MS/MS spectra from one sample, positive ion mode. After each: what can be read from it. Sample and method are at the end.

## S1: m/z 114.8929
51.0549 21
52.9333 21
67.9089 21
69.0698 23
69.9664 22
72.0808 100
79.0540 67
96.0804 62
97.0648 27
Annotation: No confident formula. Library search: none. Elutes at 238 s.

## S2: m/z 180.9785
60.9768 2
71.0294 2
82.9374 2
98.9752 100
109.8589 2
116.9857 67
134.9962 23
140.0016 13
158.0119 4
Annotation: Likely inorganic or metal-containing ion. Elutes at 240 s.

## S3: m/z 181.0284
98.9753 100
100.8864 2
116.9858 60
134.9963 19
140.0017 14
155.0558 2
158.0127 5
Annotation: Reads as calcium adduct ion (CaC6H9N2O2+). Elutes at 242 s.

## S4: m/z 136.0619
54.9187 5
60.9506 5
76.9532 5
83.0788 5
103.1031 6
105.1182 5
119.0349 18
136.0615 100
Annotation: Ion formula C5H6N5+; adduct and structure open. Elutes at 263 s.

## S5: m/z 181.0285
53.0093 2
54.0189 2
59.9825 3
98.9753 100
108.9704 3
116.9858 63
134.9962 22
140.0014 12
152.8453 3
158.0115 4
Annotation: Reads as calcium adduct ion (CaC6H9N2O2+). Elutes at 268 s.

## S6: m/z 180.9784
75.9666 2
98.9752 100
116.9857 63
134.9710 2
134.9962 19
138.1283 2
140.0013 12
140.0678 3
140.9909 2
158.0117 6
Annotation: Likely inorganic or metal-containing ion. Elutes at 283 s.

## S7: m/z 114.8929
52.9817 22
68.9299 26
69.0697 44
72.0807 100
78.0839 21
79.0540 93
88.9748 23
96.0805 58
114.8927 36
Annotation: No confident formula. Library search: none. Elutes at 291 s.

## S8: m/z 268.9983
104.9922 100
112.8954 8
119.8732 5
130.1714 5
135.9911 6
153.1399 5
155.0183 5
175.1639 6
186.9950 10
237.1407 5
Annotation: Reads as salt cluster ion (C6H9O6Na4+). A better scan would help confirm this. Elutes at 292 s.

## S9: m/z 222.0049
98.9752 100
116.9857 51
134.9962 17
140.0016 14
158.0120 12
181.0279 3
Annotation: Reads as calcium adduct ion (CaC6H9NO4Na+). Elutes at 293 s.

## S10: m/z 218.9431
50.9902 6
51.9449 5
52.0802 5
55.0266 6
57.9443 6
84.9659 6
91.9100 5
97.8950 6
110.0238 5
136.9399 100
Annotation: Likely inorganic or metal-containing ion. Elutes at 301 s.

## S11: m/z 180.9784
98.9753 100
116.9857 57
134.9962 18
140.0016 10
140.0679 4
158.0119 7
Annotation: Likely inorganic or metal-containing ion. Elutes at 308 s.

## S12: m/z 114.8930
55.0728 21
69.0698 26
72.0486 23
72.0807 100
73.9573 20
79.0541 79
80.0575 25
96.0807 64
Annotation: No confident formula. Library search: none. Elutes at 317 s.

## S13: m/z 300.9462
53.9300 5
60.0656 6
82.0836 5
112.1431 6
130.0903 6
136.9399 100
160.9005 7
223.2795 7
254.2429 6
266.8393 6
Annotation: Reads as salt cluster ion (C6H9O6Na2K2+). A better scan would help confirm this. Elutes at 323 s.

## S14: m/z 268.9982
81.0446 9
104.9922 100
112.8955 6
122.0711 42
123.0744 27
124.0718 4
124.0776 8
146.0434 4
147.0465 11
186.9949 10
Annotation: Reads as salt cluster ion (C6H9O6Na4+). Elutes at 334 s.

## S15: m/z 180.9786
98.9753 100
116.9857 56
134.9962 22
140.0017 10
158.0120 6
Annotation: Likely inorganic or metal-containing ion. Elutes at 335 s.

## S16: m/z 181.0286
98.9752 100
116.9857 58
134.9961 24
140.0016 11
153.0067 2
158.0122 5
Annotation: Reads as calcium adduct ion (CaC6H9N2O2+). Elutes at 340 s.

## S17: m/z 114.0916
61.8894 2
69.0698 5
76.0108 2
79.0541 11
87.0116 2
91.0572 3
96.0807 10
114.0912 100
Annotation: [M+H]+ of C6H11NO; a weak lead is Caprolactam, OC1=NCCCCC1 or something close to it. Elutes at 343 s.
Candidates for C6H11NO [M+H]+, with the chance of each: Caprolactam, OC1=NCCCCC1 30%; 2-iminocyclohexan-1-ol, N=C1CCCCC1O 6%; 4-aminocyclohex-3-en-1-ol, NC1=CCC(O)CC1 5%; Cyclohexanone oxime, ON=C1CCCCC1 5%; none of these 54%
Peaks: 69.0698: C5H9+ loss of CH3NO; 79.0541: C6H7+ loss of H2O + NH3; 96.0807: C6H10N+ loss of H2O; 114.0912: C6H12NO+ precursor

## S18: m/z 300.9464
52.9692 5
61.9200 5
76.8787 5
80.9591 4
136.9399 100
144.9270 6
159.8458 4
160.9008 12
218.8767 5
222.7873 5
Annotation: Reads as salt cluster ion (C6H9O6Na2K2+). A better scan would help confirm this. Elutes at 345 s.

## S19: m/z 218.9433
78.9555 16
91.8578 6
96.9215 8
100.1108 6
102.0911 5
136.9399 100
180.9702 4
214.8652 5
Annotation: Likely inorganic or metal-containing ion. Elutes at 350 s.

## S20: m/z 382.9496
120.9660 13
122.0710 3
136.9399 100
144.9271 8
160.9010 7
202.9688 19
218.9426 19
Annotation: Likely inorganic or metal-containing ion. Elutes at 351 s.

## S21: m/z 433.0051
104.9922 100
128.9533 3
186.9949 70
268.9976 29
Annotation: Reads as salt cluster ion (C10H15O10Na6+). Elutes at 352 s.

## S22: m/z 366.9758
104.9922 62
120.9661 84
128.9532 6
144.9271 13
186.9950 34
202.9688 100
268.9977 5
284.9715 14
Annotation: Reads as salt cluster ion (C6H12O10PNa4+). Elutes at 352 s.

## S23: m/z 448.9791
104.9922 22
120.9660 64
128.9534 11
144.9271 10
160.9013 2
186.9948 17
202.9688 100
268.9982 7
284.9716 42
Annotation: Likely inorganic or metal-containing ion. Elutes at 353 s.

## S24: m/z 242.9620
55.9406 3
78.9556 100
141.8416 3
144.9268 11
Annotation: Likely inorganic or metal-containing ion. Elutes at 353 s.

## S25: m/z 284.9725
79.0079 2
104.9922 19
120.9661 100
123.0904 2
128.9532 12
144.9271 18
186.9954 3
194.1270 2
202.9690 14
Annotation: Likely inorganic or metal-containing ion. Elutes at 353 s.

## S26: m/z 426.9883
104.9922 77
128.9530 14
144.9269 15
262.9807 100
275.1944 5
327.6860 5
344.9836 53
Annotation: Likely inorganic or metal-containing ion. Elutes at 355 s.

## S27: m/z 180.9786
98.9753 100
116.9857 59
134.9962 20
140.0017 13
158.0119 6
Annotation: Likely inorganic or metal-containing ion. Elutes at 355 s.

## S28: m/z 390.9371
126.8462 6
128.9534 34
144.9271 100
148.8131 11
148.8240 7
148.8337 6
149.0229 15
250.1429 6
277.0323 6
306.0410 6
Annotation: Likely inorganic or metal-containing ion. Elutes at 355 s.

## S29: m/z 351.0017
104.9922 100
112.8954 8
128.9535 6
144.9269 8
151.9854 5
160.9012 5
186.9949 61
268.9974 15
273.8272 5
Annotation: Reads as salt cluster ion (C8H12O8Na5+). Elutes at 355 s.

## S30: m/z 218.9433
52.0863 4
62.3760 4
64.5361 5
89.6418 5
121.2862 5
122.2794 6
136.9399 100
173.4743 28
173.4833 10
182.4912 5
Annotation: Reads as salt cluster ion (C4H6O4NaK2+). A better scan would help confirm this. Elutes at 356 s.

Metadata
MS platform: Thermo Fusion
Method: positive ion mode
Run type: standard
Material: metabolite standards
Data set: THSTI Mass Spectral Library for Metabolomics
